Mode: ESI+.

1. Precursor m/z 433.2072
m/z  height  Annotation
155.0702  1000
433.2065  391  precursor
173.0807  191  C8H13O4+
217.1068  157  C10H17O5+
111.0443  135  C6H7O2+
156.0735  94
389.1797  80  C18H29O9+
83.0497  67  C5H7O+
127.0755  45  C7H11O2+
129.0547  42  C6H9O3+
390.1831  24
174.0841  23
261.1325  22
218.1098  22
101.0601  21
Annotation: Tentatively 1,4,7,14,17,20-hexaoxacyclohexacosane-8,13,21,26-tetrone, O=C1CCCCC(=O)OCCOCCOC(=O)CCCCC(=O)OCCOCCO1 (C20H32O10, [M+H]+). Class: Carboxylic acids and derivatives. (p = 0.67). Elutes at 1.4 min.
Chance of each structure for C20H32O10 [M+H]+: 1,4,7,14,17,20-hexaoxacyclohexacosane-8,13,21,26-tetrone, O=C1CCCCC(=O)OCCOCCOC(=O)CCCCC(=O)OCCOCCO1, p=0.67; other, p=0.33

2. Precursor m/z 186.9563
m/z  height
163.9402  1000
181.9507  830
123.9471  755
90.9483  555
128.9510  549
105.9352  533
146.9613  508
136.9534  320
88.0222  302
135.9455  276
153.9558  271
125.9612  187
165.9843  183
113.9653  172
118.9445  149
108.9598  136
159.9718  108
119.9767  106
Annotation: Likely inorganic or metal-containing ion. (p = 0.80). Elutes at 1.4 min.

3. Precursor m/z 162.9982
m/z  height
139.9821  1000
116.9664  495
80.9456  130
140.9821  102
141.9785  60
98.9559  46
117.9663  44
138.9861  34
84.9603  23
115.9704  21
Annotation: Likely inorganic or metal-containing ion. (p = 0.80). Elutes at 1.5 min.

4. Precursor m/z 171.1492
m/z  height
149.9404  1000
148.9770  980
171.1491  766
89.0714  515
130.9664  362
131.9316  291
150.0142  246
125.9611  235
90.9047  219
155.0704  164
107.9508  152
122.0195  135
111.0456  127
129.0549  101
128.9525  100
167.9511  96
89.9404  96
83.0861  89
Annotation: Ion formula probably C9H19N2O+. This spectrum alone may not be enough to confirm it. Much of the strong signal is not assigned to this ion. Elutes at 1.5 min.

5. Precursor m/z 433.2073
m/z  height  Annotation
155.0703  1000
433.2069  363  precursor
173.0809  220  C8H13O4+
111.0444  139  C6H7O2+
217.1071  132  C10H17O5+
156.0736  109
389.1806  96  C18H29O9+
83.0498  68  C5H7O+
127.0754  45  C7H11O2+
129.0547  40  C6H9O3+
199.0965  22
345.1552  21
83.0860  21
101.0602  20
Annotation: Tentatively 1,4,7,14,17,20-hexaoxacyclohexacosane-8,13,21,26-tetrone, O=C1CCCCC(=O)OCCOCCOC(=O)CCCCC(=O)OCCOCCO1 (C20H32O10, [M+H]+). Class: Carboxylic acids and derivatives. (p = 0.67). Elutes at 1.5 min.
Chance of each structure for C20H32O10 [M+H]+: 1,4,7,14,17,20-hexaoxacyclohexacosane-8,13,21,26-tetrone, O=C1CCCCC(=O)OCCOCCOC(=O)CCCCC(=O)OCCOCCO1, p=0.67; other, p=0.33

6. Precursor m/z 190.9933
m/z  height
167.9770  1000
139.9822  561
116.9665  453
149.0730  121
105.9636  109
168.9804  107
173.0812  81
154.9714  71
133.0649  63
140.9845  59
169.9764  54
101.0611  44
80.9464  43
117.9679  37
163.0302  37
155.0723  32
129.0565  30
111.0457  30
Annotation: Likely inorganic or metal-containing ion. (p = 0.80). Elutes at 1.4 min.

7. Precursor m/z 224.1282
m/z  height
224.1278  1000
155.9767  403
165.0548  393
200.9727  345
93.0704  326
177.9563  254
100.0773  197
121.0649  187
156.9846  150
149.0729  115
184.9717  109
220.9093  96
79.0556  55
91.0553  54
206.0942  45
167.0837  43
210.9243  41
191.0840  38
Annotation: Ion formula probably C12H18NO3+. A better scan would help confirm this. Elutes at 1.4 min.

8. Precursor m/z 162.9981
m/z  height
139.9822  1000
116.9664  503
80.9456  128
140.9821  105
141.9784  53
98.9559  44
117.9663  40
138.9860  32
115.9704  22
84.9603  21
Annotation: Likely inorganic or metal-containing ion. (p = 0.80). Elutes at 1.4 min.

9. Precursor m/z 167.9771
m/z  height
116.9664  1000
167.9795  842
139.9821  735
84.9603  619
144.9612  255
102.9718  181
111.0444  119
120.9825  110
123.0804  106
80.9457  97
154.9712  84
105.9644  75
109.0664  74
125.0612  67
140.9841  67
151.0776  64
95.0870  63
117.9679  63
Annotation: Likely inorganic or metal-containing ion. (p = 0.80). Elutes at 1.5 min.

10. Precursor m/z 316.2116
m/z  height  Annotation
316.2115  1000  precursor
216.1230  750  C10H18NO4+
176.0918  206  C7H14NO4+
159.0652  165  C7H11O4+
217.1262  100
102.0929  94  C5H12NO+
123.1170  61  C9H15+
115.0407  35  C5H7O3+
99.0454  33  C5H7O2+
85.0663  32  C5H9O+
84.0822  30
177.0972  25
294.8693  22
Annotation: Tentatively COC(=O)CCC(=O)OCCN1C(C)(C)CC(O)CC1(C)C (C16H29NO5, [M+H]+). (p = 0.65). Elutes at 1.4 min.
Chance of each structure for C16H29NO5 [M+H]+: COC(=O)CCC(=O)OCCN1C(C)(C)CC(O)CC1(C)C, p=0.65; C=C(CC(=O)OC)OOCCN1C(C)(C)CC(O)CC1(C)C, p=0.06; COC(=O)CCC(=O)OCCN1C(C)(C)CCC(O)C1(C)C, p=0.03; other, p=0.26

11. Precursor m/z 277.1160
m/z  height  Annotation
277.1156  1000  precursor
149.0253  168  C8H5O3+
254.9149  44
213.9261  38
272.9265  36
88.0770  18  C4H10NO+
100.0764  16  C5H10NO+
267.8872  15
171.0676  15  C8H11O4+
84.9611  13
237.9110  13
251.1201  13
197.8944  10
217.9356  10
253.8824  10
161.0969  8  C11H13O+
94.9030  8
194.0988  8
Annotation: Tentatively Cc1ccc(NC(=O)OCCOCCO)cc1N or a related isomer (C12H18N2O4, [M+Na]+). Class: Benzene and substituted derivatives. Another ion of the same compound would help confirm this. (p = 0.50). Elutes at 1.5 min.

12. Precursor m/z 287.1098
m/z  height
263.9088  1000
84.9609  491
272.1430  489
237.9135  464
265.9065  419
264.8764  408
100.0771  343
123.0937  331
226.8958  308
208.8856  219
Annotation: Likely inorganic or metal-containing ion. A better scan would help confirm this. (p = 0.78). Elutes at 1.5 min.

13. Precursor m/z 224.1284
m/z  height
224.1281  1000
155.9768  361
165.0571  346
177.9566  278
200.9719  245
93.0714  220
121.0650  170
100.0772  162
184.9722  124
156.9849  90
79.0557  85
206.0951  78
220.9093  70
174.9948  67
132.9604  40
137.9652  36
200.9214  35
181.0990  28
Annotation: Ion formula probably C12H18NO3+. A better scan would help confirm this. Elutes at 1.5 min.

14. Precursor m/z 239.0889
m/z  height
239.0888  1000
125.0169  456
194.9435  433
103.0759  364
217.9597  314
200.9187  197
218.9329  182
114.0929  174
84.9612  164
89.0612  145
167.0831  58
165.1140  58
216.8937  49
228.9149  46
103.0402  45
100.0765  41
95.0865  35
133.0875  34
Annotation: The ion is C10H16NaO5+. Another ion of the same compound would help confirm this. Much of the strong signal is not assigned to this ion. Elutes at 1.4 min.

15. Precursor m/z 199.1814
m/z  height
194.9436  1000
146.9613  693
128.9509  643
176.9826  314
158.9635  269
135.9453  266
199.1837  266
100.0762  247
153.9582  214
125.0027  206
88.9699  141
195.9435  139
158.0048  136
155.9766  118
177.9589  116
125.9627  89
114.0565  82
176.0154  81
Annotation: Ion formula probably C11H23N2O+. This spectrum alone may not be enough to confirm it. Much of the strong signal is not assigned to this ion. Elutes at 1.4 min.

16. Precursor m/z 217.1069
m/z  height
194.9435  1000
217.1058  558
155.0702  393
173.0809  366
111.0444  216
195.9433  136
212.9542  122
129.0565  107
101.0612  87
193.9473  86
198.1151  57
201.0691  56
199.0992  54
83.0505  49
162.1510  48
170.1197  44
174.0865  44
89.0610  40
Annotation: The ion is C10H17O5+. A better scan would help confirm this. Elutes at 1.4 min.

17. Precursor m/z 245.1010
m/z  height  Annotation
245.1011  1000  precursor
124.0888  141
155.0716  46
84.9609  39
111.0454  36  C6H7O2+
236.0372  34
204.9291  33
218.0280  33
114.0934  29  C6H12NO+
177.8862  23
221.9077  23
137.1405  22
89.0326  21
Annotation: Ion formula probably C10H14N4NaO2+. A better scan would help confirm this. (p = 0.80). Elutes at 1.5 min.

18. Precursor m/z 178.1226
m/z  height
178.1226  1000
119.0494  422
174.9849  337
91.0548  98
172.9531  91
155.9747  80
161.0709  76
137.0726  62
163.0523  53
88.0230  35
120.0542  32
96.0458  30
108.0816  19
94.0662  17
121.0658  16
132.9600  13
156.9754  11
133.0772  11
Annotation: The ion is C11H16NO+. Elutes at 1.5 min.

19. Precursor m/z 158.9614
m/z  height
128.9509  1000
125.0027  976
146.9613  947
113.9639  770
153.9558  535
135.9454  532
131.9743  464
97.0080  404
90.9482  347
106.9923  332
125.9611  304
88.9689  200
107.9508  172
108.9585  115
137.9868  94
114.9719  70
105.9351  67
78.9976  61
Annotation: Likely inorganic or metal-containing ion. (p = 0.80). Elutes at 1.4 min.

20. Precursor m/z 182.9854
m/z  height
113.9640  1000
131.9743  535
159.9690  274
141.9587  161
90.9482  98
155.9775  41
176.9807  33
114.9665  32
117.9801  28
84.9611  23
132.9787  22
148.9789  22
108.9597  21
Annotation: Likely inorganic or metal-containing ion. (p = 0.80). Elutes at 1.5 min.

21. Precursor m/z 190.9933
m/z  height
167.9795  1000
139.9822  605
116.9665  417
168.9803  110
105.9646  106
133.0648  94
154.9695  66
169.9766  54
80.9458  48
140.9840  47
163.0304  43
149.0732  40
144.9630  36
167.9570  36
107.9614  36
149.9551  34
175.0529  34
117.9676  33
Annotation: Likely inorganic or metal-containing ion. (p = 0.80). Elutes at 1.5 min.

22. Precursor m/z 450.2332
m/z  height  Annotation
433.2070  1000  C20H33O10+
155.0703  1000
217.1102  185
434.2182  176
173.0832  172  C8H13O4+
156.0758  159
389.1871  143
111.0457  62  C6H7O2+
129.0565  34
142.8985  28
Annotation: [M+NH4]+ of C20H32O10, probably 1,4,7,14,17,20-hexaoxacyclohexacosane-8,13,21,26-tetrone, O=C1CCCCC(=O)OCCOCCOC(=O)CCCCC(=O)OCCOCCO1. Class: Carboxylic acids and derivatives. (p = 0.73). Elutes at 1.5 min.
Chance of each structure for C20H32O10 [M+NH4]+: 1,4,7,14,17,20-hexaoxacyclohexacosane-8,13,21,26-tetrone, O=C1CCCCC(=O)OCCOCCOC(=O)CCCCC(=O)OCCOCCO1, p=0.73; other, p=0.27

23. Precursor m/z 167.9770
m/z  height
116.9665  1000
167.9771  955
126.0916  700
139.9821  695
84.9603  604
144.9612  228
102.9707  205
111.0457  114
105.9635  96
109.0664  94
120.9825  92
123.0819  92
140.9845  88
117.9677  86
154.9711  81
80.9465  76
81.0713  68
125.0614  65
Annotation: Likely inorganic or metal-containing ion. (p = 0.80). Elutes at 1.4 min.

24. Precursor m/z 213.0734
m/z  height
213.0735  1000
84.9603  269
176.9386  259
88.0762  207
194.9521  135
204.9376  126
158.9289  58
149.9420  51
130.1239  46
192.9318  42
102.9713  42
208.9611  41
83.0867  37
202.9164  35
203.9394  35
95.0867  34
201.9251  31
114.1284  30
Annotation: Ion formula probably C8H14NaO5+. A better scan would help confirm this. Elutes at 1.4 min.

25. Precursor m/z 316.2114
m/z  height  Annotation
316.2111  1000  precursor
216.1230  495  C10H18NO4+
102.0919  456  C5H12NO+
159.0652  142  C7H11O4+
176.0942  142  C7H14NO4+
123.1171  141  C9H15+
217.1303  77
294.8735  71
245.0659  63
85.0659  38  C5H9O+
293.8655  37
84.0822  36  C5H10N+
115.0403  34  C5H7O3+
81.0709  30  C6H9+
87.0451  25  C4H7O2+
84.9609  20
116.1087  19
99.0453  18
Annotation: Tentatively COC(=O)CCC(=O)OCCN1C(C)(C)CC(O)CC1(C)C (C16H29NO5, [M+H]+). (p = 0.62). Elutes at 1.5 min.
Chance of each structure for C16H29NO5 [M+H]+: COC(=O)CCC(=O)OCCN1C(C)(C)CC(O)CC1(C)C, p=0.62; C=C(CC(=O)OC)OOCCN1C(C)(C)CC(O)CC1(C)C, p=0.06; COC(=O)CCC(=O)OCCN1C(C)(C)CCC(O)C1(C)C, p=0.03; other, p=0.29

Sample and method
Organism: Homo sapiens
Mass spectrometer: Q Exactive
Study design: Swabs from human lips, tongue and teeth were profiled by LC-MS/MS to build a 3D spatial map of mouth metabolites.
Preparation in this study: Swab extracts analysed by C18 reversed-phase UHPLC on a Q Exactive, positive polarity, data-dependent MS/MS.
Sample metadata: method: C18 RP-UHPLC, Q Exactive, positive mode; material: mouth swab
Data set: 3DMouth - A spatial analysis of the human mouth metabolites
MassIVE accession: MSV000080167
